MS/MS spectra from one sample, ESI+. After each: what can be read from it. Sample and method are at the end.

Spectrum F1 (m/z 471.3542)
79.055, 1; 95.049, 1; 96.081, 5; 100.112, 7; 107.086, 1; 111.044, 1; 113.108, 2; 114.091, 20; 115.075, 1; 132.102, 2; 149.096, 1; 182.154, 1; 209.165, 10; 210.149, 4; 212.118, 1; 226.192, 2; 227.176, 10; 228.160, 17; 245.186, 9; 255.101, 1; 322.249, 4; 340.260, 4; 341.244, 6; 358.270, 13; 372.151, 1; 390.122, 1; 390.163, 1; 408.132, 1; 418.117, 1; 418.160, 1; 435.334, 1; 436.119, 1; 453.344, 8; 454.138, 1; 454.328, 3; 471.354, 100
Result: Tentatively NCCCCCC(=O)NCCCCCC(=O)NCCCCCC(=O)NCCCCCC(=O)O (C24H46N4O5, [M+H]+). Likely class: Fatty Acyls. Confidence 0.58. Observed at 3.9 min.
Ranked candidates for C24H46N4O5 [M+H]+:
NCCCCCC(=O)NCCCCCC(=O)NCCCCCC(=O)NCCCCCC(=O)O, p=0.58
not listed, p=0.42
Peak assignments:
471.354: C24H47N4O5+ (precursor)
454.328: C24H44N3O5+ (loss of NH3)
453.344: C24H45N4O4+ (loss of H2O)
435.334: C24H43N4O3+ (loss of 2 H2O)
358.270: C18H36N3O4+
341.244: C18H33N2O4+
340.260: C18H34N3O3+
322.249: C18H32N3O2+
255.101: C16H15O3+
245.186: C12H25N2O3+
228.160: C12H22NO3+
227.176: C12H23N2O2+
226.192: C12H24N3O+
212.118: C13H14N3+
210.149: C12H20NO2+
209.165: C12H21N2O+
182.154: C11H20NO+
132.102: C6H14NO2+
114.091: C6H12NO+
113.108: C6H13N2+
111.044: C6H7O2+
107.086: C8H11+
100.112: C6H14N+
96.081: C6H10N+
79.055: C6H7+

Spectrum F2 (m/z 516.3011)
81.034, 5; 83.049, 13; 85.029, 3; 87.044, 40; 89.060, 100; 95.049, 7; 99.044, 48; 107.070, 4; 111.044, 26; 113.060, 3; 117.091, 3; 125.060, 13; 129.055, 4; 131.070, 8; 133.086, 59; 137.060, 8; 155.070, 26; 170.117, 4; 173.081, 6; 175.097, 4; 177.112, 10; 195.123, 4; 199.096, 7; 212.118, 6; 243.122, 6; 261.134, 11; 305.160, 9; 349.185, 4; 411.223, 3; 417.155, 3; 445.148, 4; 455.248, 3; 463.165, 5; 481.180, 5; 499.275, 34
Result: Tentative composition C22H46NO12+. Confidence 0.69. Observed at 4.0 min.
Ranked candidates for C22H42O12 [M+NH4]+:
OCCOCCOCCOCCOC1COC2C(OCCOCCOCCOCCO)COC12, p=0.28
O=C(CCCCC(=O)OCCOCCOCCOCCO)OCCOCCOCCOCCO, p=0.06
OCCOCCOCCOCCOCCOC1COC2C(OCCOCCOCCO)COC12 (in silico), p=0.03
not listed, p=0.63
Peak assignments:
499.275: C22H43O12+ (loss of NH3)
261.134: C12H21O6+
243.122: C12H19O5+
199.096: C10H15O4+
177.112: C8H17O4+
173.081: C8H13O4+
170.117: C9H16NO2+
155.070: C8H11O3+
137.060: C8H9O2+
133.086: C6H13O3+
131.070: C6H11O3+
125.060: C7H9O2+
111.044: C6H7O2+
107.070: C4H11O3+
99.044: C5H7O2+
95.049: C6H7O+
89.060: C4H9O2+
87.044: C4H7O2+
83.049: C5H7O+
81.034: C5H5O+

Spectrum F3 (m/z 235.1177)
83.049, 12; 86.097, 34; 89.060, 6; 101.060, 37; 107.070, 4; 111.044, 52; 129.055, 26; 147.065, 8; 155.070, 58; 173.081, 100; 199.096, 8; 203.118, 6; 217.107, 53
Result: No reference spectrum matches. No formula scored well. Mass differences fit H2O to 217.107. Small ions: 173.081 C8H13O4+, 147.065 C6H11O4+, 129.055 C6H9O3+, 101.060 C5H9O2+, 89.060 C4H9O2+, 86.097 C5H12N+, 83.049 C5H7O+. Commonly read as 86.097 (leucine or isoleucine immonium), though other structures fit. Observed at 3.6 min.

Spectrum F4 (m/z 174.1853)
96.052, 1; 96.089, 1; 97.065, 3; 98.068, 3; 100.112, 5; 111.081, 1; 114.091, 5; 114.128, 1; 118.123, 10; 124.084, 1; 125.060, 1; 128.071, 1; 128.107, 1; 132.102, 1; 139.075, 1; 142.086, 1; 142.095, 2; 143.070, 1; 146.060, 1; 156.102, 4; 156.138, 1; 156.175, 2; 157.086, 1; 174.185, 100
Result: Likely formula C10H23NO ([M+H]+, ion C10H24NO+). Observed at 3.5 min.

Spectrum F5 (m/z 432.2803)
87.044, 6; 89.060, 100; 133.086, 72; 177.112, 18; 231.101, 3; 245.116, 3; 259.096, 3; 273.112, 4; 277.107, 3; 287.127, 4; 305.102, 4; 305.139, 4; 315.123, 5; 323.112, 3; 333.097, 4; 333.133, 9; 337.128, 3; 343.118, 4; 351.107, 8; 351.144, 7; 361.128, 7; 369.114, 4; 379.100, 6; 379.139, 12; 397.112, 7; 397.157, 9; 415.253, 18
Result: Tentative composition C18H42NO10+. A better scan would help confirm this. Confidence 0.82. Observed at 4.0 min.
Peak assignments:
415.253: C18H39O10+ (loss of NH3)
177.112: C8H17O4+
133.086: C6H13O3+
89.060: C4H9O2+
87.044: C4H7O2+

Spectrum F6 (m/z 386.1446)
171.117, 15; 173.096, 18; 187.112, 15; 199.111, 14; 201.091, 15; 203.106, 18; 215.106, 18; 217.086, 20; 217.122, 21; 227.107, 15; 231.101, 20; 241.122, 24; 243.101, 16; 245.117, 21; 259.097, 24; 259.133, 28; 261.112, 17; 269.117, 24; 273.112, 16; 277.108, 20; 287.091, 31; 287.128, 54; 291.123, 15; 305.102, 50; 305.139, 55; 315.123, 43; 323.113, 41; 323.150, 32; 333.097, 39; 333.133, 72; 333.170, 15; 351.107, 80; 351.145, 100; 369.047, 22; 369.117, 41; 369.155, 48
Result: Likely formula C17H20O9 ([M+NH4]+, ion C17H24NO9+). Confidence 0.94. Observed at 4.0 min.
Peak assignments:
369.117: C17H21O9+ (loss of NH3)
351.107: C17H19O8+ (loss of H2O + NH3)
333.097: C17H17O7+ (loss of 2 H2O + NH3)
323.113: C16H19O7+ (loss of CH5NO2)
305.102: C16H17O6+ (loss of CH7NO3)
291.123: C16H19O5+ (loss of CH5NO4)
287.091: C16H15O5+ (loss of CH9NO4)
277.108: C15H17O5+
273.112: C16H17O4+
261.112: C15H17O4+
259.133: C16H19O3+
259.097: C15H15O4+
245.117: C15H17O3+
243.101: C15H15O3+
241.122: C16H17O2+
231.101: C14H15O3+
227.107: C15H15O2+
217.122: C14H17O2+
217.086: C13H13O3+
215.106: C14H15O2+
203.106: C13H15O2+
201.091: C13H13O2+
199.111: C14H15O+
187.112: C13H15O+
173.096: C12H13O+
171.117: C13H15+

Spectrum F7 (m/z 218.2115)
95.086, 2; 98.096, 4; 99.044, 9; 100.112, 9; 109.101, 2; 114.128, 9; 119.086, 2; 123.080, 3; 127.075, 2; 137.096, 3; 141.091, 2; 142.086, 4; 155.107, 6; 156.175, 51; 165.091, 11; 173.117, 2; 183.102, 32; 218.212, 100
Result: Tentatively 2-[2-(dibutylamino)ethoxy]ethanol, CCCCN(CCCC)CCOCCO or a related isomer (C12H27NO2, [M+H]+). Confidence 0.50. Observed at 3.6 min.
Ranked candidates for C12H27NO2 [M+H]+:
2-[2-(dibutylamino)ethoxy]ethanol, CCCCN(CCCC)CCOCCO, p=0.22
not listed, p=0.78
Peak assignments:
218.212: C12H28NO2+ (precursor)
156.175: C10H22N+ (loss of C2H6O2)
114.128: C7H16N+
100.112: C6H14N+
98.096: C6H12N+
95.086: C7H11+

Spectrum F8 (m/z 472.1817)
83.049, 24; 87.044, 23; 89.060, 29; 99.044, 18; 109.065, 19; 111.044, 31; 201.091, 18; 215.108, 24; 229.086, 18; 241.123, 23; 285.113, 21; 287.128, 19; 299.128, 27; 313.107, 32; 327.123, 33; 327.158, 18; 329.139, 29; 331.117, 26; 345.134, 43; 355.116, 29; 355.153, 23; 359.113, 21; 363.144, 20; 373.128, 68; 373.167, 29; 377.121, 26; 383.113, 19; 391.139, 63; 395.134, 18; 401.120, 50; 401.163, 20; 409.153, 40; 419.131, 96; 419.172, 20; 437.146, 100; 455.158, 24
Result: Likely formula C21H26O11 ([M+NH4]+, ion C21H30NO11+). Confidence 0.95. Observed at 4.0 min.
Peak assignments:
395.134: C19H23O9+ (loss of C2H7NO2)
391.139: C20H23O8+ (loss of CH7NO3)
383.113: C21H19O7+ (loss of H11NO4)
373.128: C20H21O7+ (loss of CH9NO4)
363.144: C19H23O7+
359.113: C19H19O7+
345.134: C19H21O6+
331.117: C18H19O6+
329.139: C19H21O5+
327.158: C20H23O4+
327.123: C19H19O5+
313.107: C18H17O5+
299.128: C18H19O4+
287.128: C17H19O4+
241.123: C16H17O2+
229.086: C14H13O3+
201.091: C13H13O2+
111.044: C6H7O2+
109.065: C7H9O+
99.044: C5H7O2+
89.060: C4H9O2+
87.044: C4H7O2+
83.049: C5H7O+

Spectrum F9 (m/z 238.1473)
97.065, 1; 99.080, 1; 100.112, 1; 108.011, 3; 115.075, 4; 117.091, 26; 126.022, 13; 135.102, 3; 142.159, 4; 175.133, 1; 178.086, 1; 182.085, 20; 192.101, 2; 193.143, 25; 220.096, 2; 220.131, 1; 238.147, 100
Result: Tentative composition C10H24NO3S+. Confidence 0.52. Observed at 3.6 min.
Peak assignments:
238.147: C10H24NO3S+ (precursor)
182.085: C6H16NO3S+ (loss of C4H8)
142.159: C9H20N+ (loss of CH4O3S)
135.102: C6H15O3+
126.022: C2H8NO3S+
117.091: C6H13O2+
115.075: C6H11O2+
108.011: C2H6NO2S+
100.112: C6H14N+
99.080: C6H11O+

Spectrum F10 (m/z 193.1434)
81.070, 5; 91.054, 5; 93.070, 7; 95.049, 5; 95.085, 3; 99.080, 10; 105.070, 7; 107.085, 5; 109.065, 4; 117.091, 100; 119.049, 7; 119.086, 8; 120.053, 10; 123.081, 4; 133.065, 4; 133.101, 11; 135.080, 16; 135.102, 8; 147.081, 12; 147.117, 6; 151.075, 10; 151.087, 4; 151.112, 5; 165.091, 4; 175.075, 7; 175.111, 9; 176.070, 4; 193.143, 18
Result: Likely formula C9H20O4 ([M+H]+, ion C9H21O4+). Confidence 0.88. Observed at 3.7 min.
Peak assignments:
193.143: C9H21O4+ (precursor)
135.102: C6H15O3+ (loss of C3H6O)
123.081: C8H11O+ (loss of CH10O3)
117.091: C6H13O2+ (loss of C3H8O2)
109.065: C7H9O+ (loss of C2H12O3)
107.085: C8H11+ (loss of CH10O4)
105.070: C8H9+ (loss of CH12O4)
99.080: C6H11O+ (loss of C3H10O3)
95.049: C6H7O+ (loss of C3H14O3)
93.070: C7H9+
91.054: C7H7+
81.070: C6H9+

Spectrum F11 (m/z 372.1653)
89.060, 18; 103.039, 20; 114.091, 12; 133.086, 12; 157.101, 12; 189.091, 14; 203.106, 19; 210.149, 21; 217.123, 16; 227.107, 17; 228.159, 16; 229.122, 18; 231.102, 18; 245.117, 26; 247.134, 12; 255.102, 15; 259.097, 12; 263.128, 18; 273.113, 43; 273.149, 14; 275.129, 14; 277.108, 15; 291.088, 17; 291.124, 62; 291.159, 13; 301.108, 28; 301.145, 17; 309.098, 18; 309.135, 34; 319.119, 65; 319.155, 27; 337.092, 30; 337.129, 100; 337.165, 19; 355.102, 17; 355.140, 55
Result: Composition C17H26NO8+; not identified further. Observed at 3.9 min.

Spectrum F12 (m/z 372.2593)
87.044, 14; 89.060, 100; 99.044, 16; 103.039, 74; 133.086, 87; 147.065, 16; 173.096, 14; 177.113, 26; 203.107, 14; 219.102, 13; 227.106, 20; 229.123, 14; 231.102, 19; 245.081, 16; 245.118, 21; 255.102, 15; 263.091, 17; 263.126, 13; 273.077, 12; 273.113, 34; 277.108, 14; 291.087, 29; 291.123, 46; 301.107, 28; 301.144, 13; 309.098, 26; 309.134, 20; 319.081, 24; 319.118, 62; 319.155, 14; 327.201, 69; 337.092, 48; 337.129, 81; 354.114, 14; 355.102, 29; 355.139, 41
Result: Composition C16H38NO8+; not identified further. A better scan would help confirm this. Some main peaks are unassigned, so the spectrum may be mixed. Observed at 3.3 min.

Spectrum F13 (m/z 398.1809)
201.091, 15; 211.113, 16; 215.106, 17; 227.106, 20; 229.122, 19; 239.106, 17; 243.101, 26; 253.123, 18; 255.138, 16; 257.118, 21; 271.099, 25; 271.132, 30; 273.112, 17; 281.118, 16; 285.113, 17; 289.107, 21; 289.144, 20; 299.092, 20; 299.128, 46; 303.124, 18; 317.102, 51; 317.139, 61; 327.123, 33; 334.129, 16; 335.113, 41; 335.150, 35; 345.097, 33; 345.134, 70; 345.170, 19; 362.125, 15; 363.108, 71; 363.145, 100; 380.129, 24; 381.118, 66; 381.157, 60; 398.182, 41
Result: Likely formula C19H24O8 ([M+NH4]+, ion C19H28NO8+). Confidence 0.99. Observed at 3.9 min.
Peak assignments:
398.182: C19H28NO8+ (precursor)
345.134: C19H21O6+ (loss of 2 H2O + NH3)
335.150: C18H23O6+ (loss of CH5NO2)
335.113: C17H19O7+ (loss of C2H9NO)
334.129: C17H20NO6+ (loss of C2H8O2)
327.123: C19H19O5+ (loss of H9NO3)
317.139: C18H21O5+ (loss of CH7NO3)
317.102: C17H17O6+ (loss of C2H11NO2)
303.124: C17H19O5+ (loss of C2H9NO3)
299.128: C18H19O4+ (loss of CH9NO4)
299.092: C17H15O5+ (loss of C2H13NO3)
289.144: C17H21O4+
289.107: C16H17O5+
285.113: C17H17O4+
281.118: C18H17O3+
273.112: C16H17O4+
257.118: C16H17O3+
255.138: C17H19O2+
253.123: C17H17O2+
239.106: C16H15O2+
229.122: C15H17O2+
215.106: C14H15O2+
201.091: C13H13O2+

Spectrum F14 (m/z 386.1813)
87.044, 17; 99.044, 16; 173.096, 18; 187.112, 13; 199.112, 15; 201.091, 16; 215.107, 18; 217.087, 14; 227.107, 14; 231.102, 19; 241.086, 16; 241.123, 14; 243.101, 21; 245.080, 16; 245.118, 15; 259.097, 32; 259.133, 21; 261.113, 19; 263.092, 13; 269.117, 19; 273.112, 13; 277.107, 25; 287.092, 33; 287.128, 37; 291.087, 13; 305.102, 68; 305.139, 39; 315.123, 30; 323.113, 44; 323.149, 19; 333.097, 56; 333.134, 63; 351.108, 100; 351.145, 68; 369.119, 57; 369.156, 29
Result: Likely formula C18H24O8 ([M+NH4]+, ion C18H28NO8+). Confidence 0.99. Observed at 3.5 min.
Peak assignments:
369.156: C18H25O8+ (loss of NH3)
351.145: C18H23O7+ (loss of H2O + NH3)
333.134: C18H21O6+ (loss of 2 H2O + NH3)
323.149: C17H23O6+ (loss of CH5NO2)
323.113: C16H19O7+ (loss of C2H9NO)
315.123: C18H19O5+ (loss of H9NO3)
305.139: C17H21O5+ (loss of CH7NO3)
305.102: C16H17O6+ (loss of C2H11NO2)
291.087: C15H15O6+ (loss of C3H13NO2)
287.128: C17H19O4+ (loss of CH9NO4)
287.092: C16H15O5+ (loss of C2H13NO3)
277.107: C15H17O5+
273.112: C16H17O4+
269.117: C17H17O3+
261.113: C15H17O4+
259.133: C16H19O3+
259.097: C15H15O4+
245.118: C15H17O3+
243.101: C15H15O3+
241.123: C16H17O2+
241.086: C15H13O3+
227.107: C15H15O2+
201.091: C13H13O2+
199.112: C14H15O+
187.112: C13H15O+
173.096: C12H13O+
99.044: C5H7O2+
87.044: C4H7O2+

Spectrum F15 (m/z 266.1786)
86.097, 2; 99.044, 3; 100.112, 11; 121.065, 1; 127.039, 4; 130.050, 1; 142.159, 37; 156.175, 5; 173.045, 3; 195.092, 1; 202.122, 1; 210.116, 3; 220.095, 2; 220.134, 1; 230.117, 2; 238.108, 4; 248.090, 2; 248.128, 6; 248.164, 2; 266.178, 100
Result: Likely formula C12H27NO3S ([M+H]+, ion C12H28NO3S+). Confidence 0.73. Observed at 3.5 min.
Peak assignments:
266.178: C12H28NO3S+ (precursor)
210.116: C8H20NO3S+ (loss of C4H8)
156.175: C10H22N+
142.159: C9H20N+
100.112: C6H14N+
99.044: C5H7O2+
86.097: C5H12N+

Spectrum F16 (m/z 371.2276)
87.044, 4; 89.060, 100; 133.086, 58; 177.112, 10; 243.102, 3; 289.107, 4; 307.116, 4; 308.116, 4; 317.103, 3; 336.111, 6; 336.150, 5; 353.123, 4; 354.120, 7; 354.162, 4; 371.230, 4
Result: Tentatively Octaethylene glycol, OCCOCCOCCOCCOCCOCCOCCOCCO (C16H34O9, [M+H]+). Confidence 0.65. Observed at 3.6 min.
Ranked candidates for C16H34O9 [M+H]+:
Octaethylene glycol, OCCOCCOCCOCCOCCOCCOCCOCCO, p=0.65
not listed, p=0.35
Peak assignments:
371.230: C16H35O9+ (precursor)
177.112: C8H17O4+
133.086: C6H13O3+
89.060: C4H9O2+
87.044: C4H7O2+

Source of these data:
Source given for the study: environmental samples
Instrument: Q Exactive
Preparation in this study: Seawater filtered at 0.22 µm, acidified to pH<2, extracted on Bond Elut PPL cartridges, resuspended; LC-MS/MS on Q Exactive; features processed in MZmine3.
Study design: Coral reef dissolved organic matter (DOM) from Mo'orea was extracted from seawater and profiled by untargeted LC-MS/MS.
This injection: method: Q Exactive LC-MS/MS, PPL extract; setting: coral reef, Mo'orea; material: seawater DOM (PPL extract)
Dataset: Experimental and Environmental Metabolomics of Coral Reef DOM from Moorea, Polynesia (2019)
